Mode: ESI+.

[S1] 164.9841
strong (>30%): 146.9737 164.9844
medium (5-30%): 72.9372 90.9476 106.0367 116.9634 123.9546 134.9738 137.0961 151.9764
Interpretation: Likely inorganic or metal-containing ion. Elutes at 892 s.

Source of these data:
Source: Equus quagga boehmi
Instrument: Q Exactive
Extract: 50% methanol
Method: LC-MS/MS, Q Exactive, DDA
Material: feces
Study: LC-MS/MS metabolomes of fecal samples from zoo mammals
Keywords: Feces
MassIVE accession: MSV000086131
